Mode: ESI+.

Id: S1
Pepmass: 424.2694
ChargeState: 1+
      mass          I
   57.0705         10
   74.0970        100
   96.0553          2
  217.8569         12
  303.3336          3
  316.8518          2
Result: Tentative composition C23H38NO6+. Estimated probability 0.57. Eluted at 7.9 min.
Assigned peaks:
m/z 74.0970 C4H12N+
m/z 57.0705 C4H9+

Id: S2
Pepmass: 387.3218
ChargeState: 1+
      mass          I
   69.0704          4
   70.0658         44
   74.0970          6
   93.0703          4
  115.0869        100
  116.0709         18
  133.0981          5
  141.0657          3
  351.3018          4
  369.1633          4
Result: [M+H]+ of C21H42N2O4; a weak lead is 3-hydroxyhexadecanoyl ornithine, CCCCCCCCCCCCCC(O)CC(=O)NC(CCCN)C(=O)O or something close to it. Class: Carboxylic acids and derivatives. Estimated probability 0.54. Eluted at 8.0 min.
Possible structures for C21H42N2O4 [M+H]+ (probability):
3-hydroxyhexadecanoyl ornithine, CCCCCCCCCCCCCC(O)CC(=O)NC(CCCN)C(=O)O: 54%
none of these: 46%
Assigned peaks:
m/z 351.3018 C21H39N2O2+ loss of 2 H2O
m/z 133.0981 C5H13N2O2+
m/z 116.0709 C5H10NO2+
m/z 115.0869 C5H11N2O+
m/z 74.0970 C4H12N+
m/z 70.0658 C4H8N+

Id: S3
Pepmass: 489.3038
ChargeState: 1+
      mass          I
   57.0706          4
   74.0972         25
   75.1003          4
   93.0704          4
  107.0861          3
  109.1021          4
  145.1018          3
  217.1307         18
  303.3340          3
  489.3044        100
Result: The ion is C23H46NaO9+. Another ion of the same compound would help confirm this. Eluted at 8.0 min.

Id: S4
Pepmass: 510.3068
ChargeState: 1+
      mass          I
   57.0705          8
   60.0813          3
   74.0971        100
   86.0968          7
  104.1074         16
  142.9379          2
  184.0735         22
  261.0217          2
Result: Tentative formulas, best first: C27H44NO8+ (score 0.78, explains 95%). If C27H44NO8+: assigned ions: 104.1074 C5H14NO+, 86.0968 C5H12N+, 74.0971 C4H12N+, 57.0705 C4H9+. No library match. Eluted at 8.0 min.

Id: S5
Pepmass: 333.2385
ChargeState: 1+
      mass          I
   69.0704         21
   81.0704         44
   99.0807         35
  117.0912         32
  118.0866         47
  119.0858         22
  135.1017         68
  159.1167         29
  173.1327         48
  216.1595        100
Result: C16H33N2O5+; most likely C16H32N2O5 as [M+H]+. No structure assigned. Class: Carboxylic acids and derivatives. Estimated probability 0.86. Eluted at 8.0 min.
Assigned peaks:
m/z 216.1595 C11H22NO3+ loss of C5H11NO2
m/z 173.1327 C13H17+ loss of C3H16N2O5
m/z 159.1167 C12H15+ loss of C4H18N2O5
m/z 135.1017 C6H15O3+ loss of C10H18N2O2
m/z 119.0858 C9H11+
m/z 118.0866 C5H12NO2+
m/z 117.0912 C6H13O2+
m/z 99.0807 C6H11O+
m/z 81.0704 C6H9+
m/z 69.0704 C5H9+

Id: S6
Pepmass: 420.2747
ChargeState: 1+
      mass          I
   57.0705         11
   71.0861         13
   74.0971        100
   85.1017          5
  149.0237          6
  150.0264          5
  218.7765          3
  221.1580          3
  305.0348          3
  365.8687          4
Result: Tentative formulas, best first: C24H38NO5+ (score 0.88, explains 70%). If C24H38NO5+: main product ions: 149.0237 C8H5O3+, 85.1017 C6H13+, 74.0971 C4H12N+, 71.0861 C5H11+, 57.0705 C4H9+. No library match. Eluted at 8.1 min.

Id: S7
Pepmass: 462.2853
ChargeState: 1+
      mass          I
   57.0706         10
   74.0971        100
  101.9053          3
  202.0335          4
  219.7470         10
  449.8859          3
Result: Tentative composition C26H40NO6+. Estimated probability 0.66. Eluted at 8.1 min.
Assigned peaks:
m/z 74.0971 C4H12N+
m/z 57.0706 C4H9+

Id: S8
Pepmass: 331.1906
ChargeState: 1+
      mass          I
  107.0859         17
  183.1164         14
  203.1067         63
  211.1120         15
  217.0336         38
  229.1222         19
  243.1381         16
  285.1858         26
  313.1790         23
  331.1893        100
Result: Neutral losses: CH2O2 to 285.1858. Low-mass fragments fit 107.0859 C8H11+. No confident formula. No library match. Eluted at 8.1 min.

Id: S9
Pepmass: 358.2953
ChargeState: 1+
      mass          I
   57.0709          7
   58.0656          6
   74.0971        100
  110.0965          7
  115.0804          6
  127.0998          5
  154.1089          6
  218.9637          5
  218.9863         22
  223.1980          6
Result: Tentative composition C20H40NO4+. This scan alone may not settle the call. Estimated probability 0.89. Eluted at 8.1 min.
Assigned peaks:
m/z 110.0965 C7H12N+
m/z 74.0971 C4H12N+
m/z 58.0656 C3H8N+
m/z 57.0709 C4H9+

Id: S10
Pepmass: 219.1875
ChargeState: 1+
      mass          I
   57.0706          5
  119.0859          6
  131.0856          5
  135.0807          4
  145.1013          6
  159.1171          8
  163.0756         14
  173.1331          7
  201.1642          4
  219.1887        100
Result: Low-mass fragments fit 173.1331 C13H17+, 159.1171 C12H15+, 145.1013 C11H13+, 131.0856 C10H11+, 119.0859 C9H11+. No confident formula. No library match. Eluted at 8.1 min.

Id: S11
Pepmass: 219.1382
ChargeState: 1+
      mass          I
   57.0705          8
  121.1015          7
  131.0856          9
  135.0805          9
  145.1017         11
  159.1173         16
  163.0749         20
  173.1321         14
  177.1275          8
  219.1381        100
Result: The ion is C14H19O2+. Estimated probability 1.00. Eluted at 8.1 min.
Assigned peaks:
m/z 219.1381 C14H19O2+ (precursor)
m/z 177.1275 C12H17O+ loss of C2H2O
m/z 159.1173 C12H15+ loss of C2H4O2
m/z 145.1017 C11H13+ loss of C3H6O2
m/z 135.0805 C9H11O+ loss of C5H8O
m/z 131.0856 C10H11+ loss of C4H8O2
m/z 121.1015 C9H13+ loss of C5H6O2
m/z 57.0705 C4H9+ loss of C10H10O2

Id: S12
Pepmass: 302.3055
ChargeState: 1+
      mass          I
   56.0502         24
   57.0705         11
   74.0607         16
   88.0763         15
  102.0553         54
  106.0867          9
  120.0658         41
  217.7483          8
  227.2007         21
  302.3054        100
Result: The ion is C18H40NO2+. Eluted at 8.2 min.

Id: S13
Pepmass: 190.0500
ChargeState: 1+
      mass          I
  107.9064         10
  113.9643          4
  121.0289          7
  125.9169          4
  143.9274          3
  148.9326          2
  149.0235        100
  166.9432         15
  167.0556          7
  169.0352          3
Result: Tentative composition C10H8NO3+. Estimated probability 0.52. Eluted at 8.2 min.
Assigned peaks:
m/z 149.0235 C8H5O3+ loss of C2H3N
m/z 121.0289 C7H5O2+ loss of C3H3NO

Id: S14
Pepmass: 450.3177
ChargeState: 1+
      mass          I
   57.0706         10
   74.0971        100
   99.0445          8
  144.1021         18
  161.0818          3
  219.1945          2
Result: Low-mass fragments fit 144.1021 C7H14NO2+, 99.0445 C5H7O2+, 74.0971 C4H12N+. Tentative formulas, best first: C21H44N3O7+ (score 0.10, explains 86%). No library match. Eluted at 8.2 min.

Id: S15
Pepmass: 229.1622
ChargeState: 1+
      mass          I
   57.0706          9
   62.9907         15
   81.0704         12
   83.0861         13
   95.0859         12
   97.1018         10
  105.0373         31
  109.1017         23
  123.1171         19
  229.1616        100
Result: Tentative composition C13H25OS+. Estimated probability 0.56. Eluted at 8.2 min.
Assigned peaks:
m/z 229.1616 C13H25OS+ (precursor)
m/z 123.1171 C9H15+ loss of C4H10OS
m/z 109.1017 C8H13+ loss of C5H12OS
m/z 105.0373 C4H9OS+ loss of C9H16
m/z 97.1018 C7H13+ loss of C6H12OS
m/z 95.0859 C7H11+ loss of C6H14OS
m/z 83.0861 C6H11+ loss of C7H14OS
m/z 81.0704 C6H9+ loss of C7H16OS
m/z 62.9907 CH3OS+ loss of C12H22
m/z 57.0706 C4H9+ loss of C9H16OS

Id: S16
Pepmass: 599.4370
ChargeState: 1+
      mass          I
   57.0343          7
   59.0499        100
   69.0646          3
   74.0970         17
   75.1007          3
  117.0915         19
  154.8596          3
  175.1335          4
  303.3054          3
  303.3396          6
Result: [M+H]+ of C30H62O11; probably PPG (10), CC(O)COC(C)COC(C)COC(C)COC(C)COC(C)COC(C)COC(C)COC(C)COC(C)CO or a near isomer. Class: Organooxygen compounds. Estimated probability 0.84. Eluted at 8.2 min.
Possible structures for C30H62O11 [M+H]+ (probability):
PPG (10), CC(O)COC(C)COC(C)COC(C)COC(C)COC(C)COC(C)COC(C)COC(C)COC(C)CO: 45%
CC(O)COC(C)COC(C)COC(C)COC(C)COCC(C)OCC(C)OCC(C)OCC(C)OCC(C)O: 11%
none of these: 44%
Assigned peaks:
m/z 175.1335 C9H19O3+
m/z 117.0915 C6H13O2+
m/z 59.0499 C3H7O+
m/z 57.0343 C3H5O+

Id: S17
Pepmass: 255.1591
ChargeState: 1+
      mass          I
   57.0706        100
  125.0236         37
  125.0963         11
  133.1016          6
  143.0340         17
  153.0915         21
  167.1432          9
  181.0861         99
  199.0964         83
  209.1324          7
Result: C14H23O4+; most likely C14H22O4 as [M+H]+. No structure assigned. Estimated probability 0.90. Eluted at 8.3 min.
Possible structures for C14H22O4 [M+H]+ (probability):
ditert-butyl (2Z,4E)-hexa-2,4-dienedioate, CC(C)(C)OC(=O)C=CC=CC(=O)OC(C)(C)C: 4%
2,4-ditert-butylhexa-2,4-dienedioic acid, CC(C)(C)C(=CC(=O)O)C=C(C(=O)O)C(C)(C)C: 4%
CC(C)COC(=O)C=CC=CC(=O)OCC(C)C (in silico): 4%
none of these: 88%
Assigned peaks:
m/z 199.0964 C10H15O4+ loss of C4H8
m/z 181.0861 C10H13O3+ loss of C4H10O
m/z 167.1432 C11H19O+ loss of C3H4O3
m/z 153.0915 C9H13O2+ loss of C5H10O2
m/z 143.0340 C6H7O4+ loss of C8H16
m/z 133.1016 C10H13+ loss of C4H10O4
m/z 125.0963 C8H13O+ loss of C6H10O3
m/z 125.0236 C6H5O3+ loss of C8H18O
m/z 57.0706 C4H9+ loss of C10H14O4

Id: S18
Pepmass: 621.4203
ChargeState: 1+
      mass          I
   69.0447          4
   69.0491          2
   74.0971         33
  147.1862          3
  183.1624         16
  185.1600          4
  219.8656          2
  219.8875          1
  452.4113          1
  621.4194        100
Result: Tentative composition C30H62NaO11+. Another ion of the same compound would help confirm this. Eluted at 8.3 min.

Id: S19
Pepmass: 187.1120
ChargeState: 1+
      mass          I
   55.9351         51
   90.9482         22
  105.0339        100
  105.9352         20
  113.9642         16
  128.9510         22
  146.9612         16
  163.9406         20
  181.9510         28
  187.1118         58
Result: Tentative composition C13H15O+. Another ion of the same compound would help confirm this. Some main peaks are unassigned, so the spectrum may be mixed. Eluted at 8.3 min.

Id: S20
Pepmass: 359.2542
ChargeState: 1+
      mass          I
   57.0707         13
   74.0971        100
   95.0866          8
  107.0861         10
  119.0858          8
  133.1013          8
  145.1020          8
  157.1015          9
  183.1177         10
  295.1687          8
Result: Tentative composition C18H35N2O5+. Another ion of the same compound would help confirm this. Estimated probability 0.77. Eluted at 8.4 min.
Assigned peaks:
m/z 183.1177 C14H15+ loss of C4H20N2O5
m/z 157.1015 C12H13+
m/z 145.1020 C11H13+
m/z 133.1013 C10H13+
m/z 119.0858 C9H11+
m/z 107.0861 C8H11+
m/z 95.0866 C7H11+
m/z 74.0971 C4H12N+
m/z 57.0707 C4H9+

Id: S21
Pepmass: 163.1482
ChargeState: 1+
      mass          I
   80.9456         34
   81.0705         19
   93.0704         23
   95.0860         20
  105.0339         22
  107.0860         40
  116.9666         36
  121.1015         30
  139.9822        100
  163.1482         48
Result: The ion is C12H19+. Eluted at 8.4 min.

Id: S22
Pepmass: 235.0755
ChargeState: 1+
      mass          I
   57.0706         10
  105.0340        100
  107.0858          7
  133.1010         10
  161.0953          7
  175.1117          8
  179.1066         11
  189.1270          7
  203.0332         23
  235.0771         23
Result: Tentative composition C16H11O2+. This scan alone may not settle the call. Estimated probability 0.78. Eluted at 8.5 min.
Assigned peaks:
m/z 235.0771 C16H11O2+ (precursor)
m/z 105.0340 C7H5O+ loss of C9H6O

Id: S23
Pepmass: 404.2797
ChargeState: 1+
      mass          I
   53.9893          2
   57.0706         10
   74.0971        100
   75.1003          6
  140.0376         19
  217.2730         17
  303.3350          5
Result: Tentative composition C24H38NO4+. Another ion of the same compound would help confirm this. Estimated probability 0.82. Eluted at 8.5 min.
Assigned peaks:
m/z 74.0971 C4H12N+
m/z 57.0706 C4H9+

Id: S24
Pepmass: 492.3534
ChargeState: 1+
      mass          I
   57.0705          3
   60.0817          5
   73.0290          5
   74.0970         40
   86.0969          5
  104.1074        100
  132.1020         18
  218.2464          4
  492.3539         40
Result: Low-mass fragments fit 132.1020 C6H14NO2+, 104.1074 C5H14NO+, 74.0970 C4H12N+, 73.0290 C3H5O2+. Tentative formulas, best first: C25H50NO8+ (score 0.90, explains 81%). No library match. Eluted at 8.6 min.

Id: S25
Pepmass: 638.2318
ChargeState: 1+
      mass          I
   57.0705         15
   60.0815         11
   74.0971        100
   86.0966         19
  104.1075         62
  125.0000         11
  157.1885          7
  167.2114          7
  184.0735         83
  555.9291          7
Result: Low-mass fragments fit 104.1075 C5H14NO+, 86.0966 C5H12N+, 74.0971 C4H12N+, 57.0705 C4H9+. Tentative formulas, best first: C30H37N3NaO11+ (score 0.24, explains 67%). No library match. Eluted at 8.6 min.

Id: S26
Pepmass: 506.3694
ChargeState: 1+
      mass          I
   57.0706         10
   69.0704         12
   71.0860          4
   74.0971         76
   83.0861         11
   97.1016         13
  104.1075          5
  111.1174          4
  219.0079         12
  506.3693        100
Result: Tentative formulas, best first: C26H52NO8+ (score 0.79, explains 75%). If C26H52NO8+: fragments: 111.1174 C8H15+, 97.1016 C7H13+, 83.0861 C6H11+, 71.0860 C5H11+, 69.0704 C5H9+, 57.0706 C4H9+. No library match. Eluted at 8.6 min.

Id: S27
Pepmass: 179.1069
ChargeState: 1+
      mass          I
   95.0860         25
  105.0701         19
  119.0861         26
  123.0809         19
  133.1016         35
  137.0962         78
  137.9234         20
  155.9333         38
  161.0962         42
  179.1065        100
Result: C11H15O2+; most likely C11H14O2 as [M+H]+. No structure assigned. Estimated probability 0.72. Eluted at 8.6 min.
Assigned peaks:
m/z 179.1065 C11H15O2+ (precursor)
m/z 161.0962 C11H13O+ loss of H2O
m/z 137.0962 C9H13O+ loss of C2H2O
m/z 133.1016 C10H13+ loss of CH2O2
m/z 123.0809 C8H11O+ loss of C3H4O
m/z 119.0861 C9H11+ loss of C2H4O2
m/z 105.0701 C8H9+ loss of C3H6O2
m/z 95.0860 C7H11+ loss of C4H4O2

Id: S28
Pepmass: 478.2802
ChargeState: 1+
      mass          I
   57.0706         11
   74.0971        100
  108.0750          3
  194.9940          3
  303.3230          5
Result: Low-mass fragments fit 74.0971 C4H12N+. Tentative formulas, best first: C26H40NO7+ (score 0.31, explains 52%). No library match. Eluted at 8.7 min.

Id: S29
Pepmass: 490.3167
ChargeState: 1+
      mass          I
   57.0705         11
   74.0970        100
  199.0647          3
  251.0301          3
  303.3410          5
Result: Tentative composition C28H44NO6+. This scan alone may not settle the call. Estimated probability 0.83. Eluted at 8.7 min.
Possible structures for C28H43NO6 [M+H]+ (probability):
C=C1CCC2C(C)(COC(C)=O)C(OC(C)=O)CCC2(C)C1CC(NCCCC)C1=CCOC1=O: 11%
none of these: 89%
Assigned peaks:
m/z 74.0970 C4H12N+
m/z 57.0705 C4H9+

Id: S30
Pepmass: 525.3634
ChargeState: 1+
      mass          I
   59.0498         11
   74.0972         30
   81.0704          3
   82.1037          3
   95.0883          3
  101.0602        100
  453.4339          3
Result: C26H53O10+; most likely C26H52O10 as [M+H]+. No structure assigned. This scan alone may not settle the call. Estimated probability 0.73. Eluted at 8.7 min.
Possible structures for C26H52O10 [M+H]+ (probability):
CC(=O)OCC(C)OCC(C)OCC(C)OCC(C)OCC(C)OCC(C)OCC(C)OCC(C)O (in silico): 9%
CC(=O)OC(C)COC(C)COC(C)COC(C)COC(C)COC(C)COC(C)COC(C)CO (in silico): 5%
CC(=O)OCCCOCCCOCCCOCCCOCCCOCCCOCCCOCCCO: 4%
none of these: 82%
Assigned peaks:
m/z 101.0602 C5H9O2+
m/z 59.0498 C3H7O+

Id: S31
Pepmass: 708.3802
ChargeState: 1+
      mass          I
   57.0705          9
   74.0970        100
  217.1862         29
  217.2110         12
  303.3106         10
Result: Low-mass fragments fit 74.0970 C4H12N+, 57.0705 C4H9+. No confident formula. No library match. Eluted at 8.7 min.

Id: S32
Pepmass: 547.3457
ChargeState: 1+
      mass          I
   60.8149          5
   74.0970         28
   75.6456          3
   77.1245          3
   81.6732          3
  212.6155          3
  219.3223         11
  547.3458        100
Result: Tentative composition C26H52NaO10+. Another ion of the same compound would help confirm this. Eluted at 8.7 min.

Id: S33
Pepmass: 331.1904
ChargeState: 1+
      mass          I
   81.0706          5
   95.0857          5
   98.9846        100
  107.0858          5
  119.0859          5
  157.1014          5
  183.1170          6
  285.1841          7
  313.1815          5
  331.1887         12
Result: The ion is C20H27O4+. Some main peaks are unassigned, so the spectrum may be mixed. Eluted at 8.8 min.

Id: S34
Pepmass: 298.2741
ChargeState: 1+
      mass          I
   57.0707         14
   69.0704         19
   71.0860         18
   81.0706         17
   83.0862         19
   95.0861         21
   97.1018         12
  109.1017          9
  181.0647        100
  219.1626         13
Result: The ion is C18H36NO2+. Class: Fatty Acyls. Estimated probability 1.00. Eluted at 8.8 min.
Assigned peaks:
m/z 109.1017 C8H13+ loss of C10H23NO2
m/z 97.1018 C7H13+
m/z 95.0861 C7H11+
m/z 83.0862 C6H11+
m/z 81.0706 C6H9+
m/z 71.0860 C5H11+
m/z 69.0704 C5H9+
m/z 57.0707 C4H9+

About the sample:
Source given for the study: environmental samples
Mass spectrometer: Q Exactive HF
Preparation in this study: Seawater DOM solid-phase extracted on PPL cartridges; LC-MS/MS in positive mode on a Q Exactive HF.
Sample metadata: method: LC-MS/MS positive mode, Q Exactive HF; setting: incubation experiment E1; extract: PPL solid-phase extraction; material: seawater dissolved organic matter
Project: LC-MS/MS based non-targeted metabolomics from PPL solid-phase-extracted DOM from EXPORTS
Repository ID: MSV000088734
